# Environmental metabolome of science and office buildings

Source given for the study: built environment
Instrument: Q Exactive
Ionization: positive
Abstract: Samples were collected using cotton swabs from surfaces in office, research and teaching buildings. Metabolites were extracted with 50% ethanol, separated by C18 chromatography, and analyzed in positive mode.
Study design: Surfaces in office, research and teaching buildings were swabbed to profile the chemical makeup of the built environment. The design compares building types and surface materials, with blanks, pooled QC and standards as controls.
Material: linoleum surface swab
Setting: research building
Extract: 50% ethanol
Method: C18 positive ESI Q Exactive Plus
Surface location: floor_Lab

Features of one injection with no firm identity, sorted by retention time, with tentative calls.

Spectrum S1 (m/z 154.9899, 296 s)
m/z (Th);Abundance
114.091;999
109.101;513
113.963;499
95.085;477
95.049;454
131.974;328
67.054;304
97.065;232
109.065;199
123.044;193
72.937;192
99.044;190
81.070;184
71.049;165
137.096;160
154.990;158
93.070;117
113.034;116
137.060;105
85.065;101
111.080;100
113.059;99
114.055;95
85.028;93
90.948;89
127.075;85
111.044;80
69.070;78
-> Probably not a sample metabolite as such: iron adduct ion, FeC4H7N2O+. This scan alone may not settle the call.

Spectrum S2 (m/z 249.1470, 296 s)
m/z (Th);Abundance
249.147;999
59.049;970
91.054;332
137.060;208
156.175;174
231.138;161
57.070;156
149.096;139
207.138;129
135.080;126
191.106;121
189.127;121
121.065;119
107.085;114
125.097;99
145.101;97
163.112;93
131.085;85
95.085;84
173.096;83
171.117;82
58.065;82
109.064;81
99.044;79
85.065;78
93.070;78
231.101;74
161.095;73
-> Precursor loses H2O to 231.138, C2H2O to 207.138, C2H4O2 to 189.127. By mass alone: 171.117 C13H15+, 163.112 C11H15O+, 161.095 C11H13O+, 149.096 C10H13O+, 145.101 C11H13+, 137.060 C8H9O2+, 135.080 C9H11O+, 131.085 C10H11+, 121.065 C8H9O+, 109.064 C7H9O+, 107.085 C8H11+, 99.044 C5H7O2+, 95.085 C7H11+, 93.070 C7H9+, 91.054 C7H7+, 85.065 C5H9O+, 59.049 C3H7O+, 58.065 C3H8N+, 57.070 C4H9+. Often a marker: 91.054 (benzyl or tropylium); isomers are possible. No confident formula. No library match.

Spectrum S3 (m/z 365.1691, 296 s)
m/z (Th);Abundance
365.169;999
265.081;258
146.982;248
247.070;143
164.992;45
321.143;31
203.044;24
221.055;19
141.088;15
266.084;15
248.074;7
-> Likely bis(2-butoxyethyl) 2-hydroxyethyl phosphate, CCCCOCCOP(=O)(OCCO)OCCOCCCC (C14H31O7P, [M+Na]+). Likely class: Organic phosphoric acids and derivatives.
Peak formulas, by exact mass: 141.088 C6H14NaO2+; 146.982 C2H5NaO4P+; 164.992 C2H7NaO5P+; 203.044 C6H13NaO4P+; 221.055 C6H15NaO5P+; 247.070 C8H17NaO5P+; 265.081 C8H19NaO6P+; 321.143 C12H27NaO6P+ (loss of C2H4O); 365.169 precursor
Possible structures for C14H31O7P [M+Na]+ (probability): bis(2-butoxyethyl) 2-hydroxyethyl phosphate, CCCCOCCOP(=O)(OCCO)OCCOCCCC 0.74; not listed 0.26

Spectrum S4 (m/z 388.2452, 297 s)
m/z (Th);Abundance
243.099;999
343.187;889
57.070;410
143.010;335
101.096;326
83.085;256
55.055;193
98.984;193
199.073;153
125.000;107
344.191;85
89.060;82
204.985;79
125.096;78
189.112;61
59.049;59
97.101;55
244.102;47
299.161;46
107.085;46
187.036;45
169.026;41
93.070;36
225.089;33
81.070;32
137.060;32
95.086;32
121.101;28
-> Likely formula C16H35O7P ([M+NH4]+, ion C16H39NO7P+).
Peak formulas, by exact mass: 55.055 C4H7+; 57.070 C4H9+; 59.049 C3H7O+; 83.085 C6H11+; 89.060 C4H9O2+; 97.101 C7H13+; 98.984 H4O4P+; 101.096 C6H13O+; 107.085 C8H11+; 125.000 C2H6O4P+; 125.096 C8H13O+; 143.010 C2H8O5P+; 169.026 C4H10O5P+; 187.036 C4H12O6P+; 189.112 C9H17O4+; 199.073 C6H16O5P+; 243.099 C8H20O6P+; 299.161 C12H28O6P+ (loss of C4H11NO); 343.187 C14H32O7P+ (loss of C2H7N)

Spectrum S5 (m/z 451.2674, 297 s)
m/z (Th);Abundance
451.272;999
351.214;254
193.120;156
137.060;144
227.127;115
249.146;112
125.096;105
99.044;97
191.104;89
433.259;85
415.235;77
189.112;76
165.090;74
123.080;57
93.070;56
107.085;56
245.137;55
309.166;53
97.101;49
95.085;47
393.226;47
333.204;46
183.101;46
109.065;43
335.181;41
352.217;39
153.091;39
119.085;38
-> By mass alone: 137.060 C8H9O2+, 125.096 C8H13O+, 123.080 C8H11O+, 119.085 C9H11+, 109.065 C7H9O+, 107.085 C8H11+, 99.044 C5H7O2+, 97.101 C7H13+, 95.085 C7H11+, 93.070 C7H9+. Ranked ion formulas (unconfirmed): C23H40NaO7+ (86% of fragment height). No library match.

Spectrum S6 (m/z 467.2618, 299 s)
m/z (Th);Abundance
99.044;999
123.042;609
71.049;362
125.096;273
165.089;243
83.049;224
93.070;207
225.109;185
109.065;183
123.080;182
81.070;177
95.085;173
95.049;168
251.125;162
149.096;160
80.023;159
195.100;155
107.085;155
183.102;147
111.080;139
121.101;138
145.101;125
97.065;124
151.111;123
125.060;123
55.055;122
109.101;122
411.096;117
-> By mass alone: 151.111 C10H15O+, 149.096 C10H13O+, 145.101 C11H13+, 125.096 C8H13O+, 125.060 C7H9O2+, 123.080 C8H11O+, 121.101 C9H13+, 111.080 C7H11O+, 109.101 C8H13+, 109.065 C7H9O+, 107.085 C8H11+, 99.044 C5H7O2+, 97.065 C6H9O+, 95.085 C7H11+, 95.049 C6H7O+, 93.070 C7H9+, 83.049 C5H7O+, 81.070 C6H9+, 71.049 C4H7O+, 55.055 C4H7+. No confident formula. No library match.

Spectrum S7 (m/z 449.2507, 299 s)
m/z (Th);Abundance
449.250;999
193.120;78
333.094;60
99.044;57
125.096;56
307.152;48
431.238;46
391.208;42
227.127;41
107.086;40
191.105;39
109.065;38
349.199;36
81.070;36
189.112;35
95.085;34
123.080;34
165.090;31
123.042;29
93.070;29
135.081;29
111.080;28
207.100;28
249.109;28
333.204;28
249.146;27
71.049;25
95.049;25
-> Likely formula C23H38O7 ([M+Na]+, ion C23H38NaO7+). This scan alone may not settle the call.
Peak formulas, by exact mass: 71.049 C4H7O+; 81.070 C6H9+; 93.070 C7H9+; 95.049 C6H7O+; 95.085 C7H11+; 99.044 C5H7O2+; 107.086 C8H11+; 109.065 C7H9O+; 111.080 C7H11O+; 123.042 C5H8NaO2+; 123.080 C8H11O+; 125.096 C8H13O+; 135.081 C9H11O+; 189.112 C9H17O4+; 191.105 C10H16NaO2+; 193.120 C10H18NaO2+; 207.100 C10H16NaO3+; 227.127 C12H19O4+; 249.109 C12H18NaO4+; 249.146 C13H22NaO3+; 307.152 C15H24NaO5+; 333.204 C18H30NaO4+; 349.199 C18H30NaO5+; 391.208 C20H32NaO6+ (loss of C3H6O); 449.250 precursor

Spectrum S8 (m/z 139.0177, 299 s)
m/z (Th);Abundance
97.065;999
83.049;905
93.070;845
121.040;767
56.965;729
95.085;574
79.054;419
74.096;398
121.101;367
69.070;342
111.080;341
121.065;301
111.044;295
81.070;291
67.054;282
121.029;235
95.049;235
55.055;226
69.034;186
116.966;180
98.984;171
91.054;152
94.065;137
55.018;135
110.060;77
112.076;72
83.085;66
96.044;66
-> By mass alone: 55.055 C4H7+. No confident formula. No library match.
